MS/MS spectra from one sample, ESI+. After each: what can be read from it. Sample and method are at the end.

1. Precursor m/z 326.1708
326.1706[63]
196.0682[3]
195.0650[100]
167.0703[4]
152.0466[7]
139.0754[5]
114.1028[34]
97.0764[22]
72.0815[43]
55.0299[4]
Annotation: [M+H]+ of C15H23N3O5; best candidate, uncertain: 4-(diaminomethylideneamino)butyl 3,4,5-trimethoxybenzoate, COc1cc(C(=O)OCCCCN=C(N)N)cc(OC)c1OC. Class: Benzene and substituted derivatives. Energy setting: 27.5.
Candidates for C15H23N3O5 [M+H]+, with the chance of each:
  4-(diaminomethylideneamino)butyl 3,4,5-trimethoxybenzoate, COc1cc(C(=O)OCCCCN=C(N)N)cc(OC)c1OC (67%)
  other (33%)
Peaks:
  55.0299 C2H3N2+
  72.0815 C4H10N+
  97.0764 C5H9N2+
  114.1028 C5H12N3+
  139.0754 C8H11O2+
  195.0650 C10H11O4+
  326.1706 C15H24N3O5+ (precursor)

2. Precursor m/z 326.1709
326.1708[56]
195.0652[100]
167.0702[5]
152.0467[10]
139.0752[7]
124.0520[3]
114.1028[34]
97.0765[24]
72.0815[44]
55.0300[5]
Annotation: [M+H]+ of C15H23N3O5; best candidate, uncertain: 4-(diaminomethylideneamino)butyl 3,4,5-trimethoxybenzoate, COc1cc(C(=O)OCCCCN=C(N)N)cc(OC)c1OC. Energy setting: 27.5.
Candidates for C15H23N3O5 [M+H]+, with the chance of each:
  4-(diaminomethylideneamino)butyl 3,4,5-trimethoxybenzoate, COc1cc(C(=O)OCCCCN=C(N)N)cc(OC)c1OC (67%)
  other (33%)
Peaks:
  55.0300 C2H3N2+
  72.0815 C4H10N+
  97.0765 C5H9N2+
  114.1028 C5H12N3+
  139.0752 C8H11O2+
  167.0702 C9H11O3+
  195.0652 C10H11O4+
  326.1708 C15H24N3O5+ (precursor)

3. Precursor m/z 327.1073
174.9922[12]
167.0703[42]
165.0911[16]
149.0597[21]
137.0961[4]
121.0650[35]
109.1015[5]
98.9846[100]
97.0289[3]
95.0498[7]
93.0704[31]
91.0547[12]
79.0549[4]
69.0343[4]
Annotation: Ion C15H19O8+, likely [M+H]+ of C15H18O8; structure open. Energy setting: 27.5.
Peaks:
  69.0343 C4H5O+
  91.0547 C7H7+
  93.0704 C7H9+
  95.0498 C6H7O+
  109.1015 C8H13+
  121.0650 C8H9O+
  137.0961 C9H13O+
  149.0597 C9H9O2+
  165.0911 C10H13O2+
  167.0703 C9H11O3+

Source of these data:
Organism listed for the study: Leonurus japonicus
Acquired on: Q Exactive
Data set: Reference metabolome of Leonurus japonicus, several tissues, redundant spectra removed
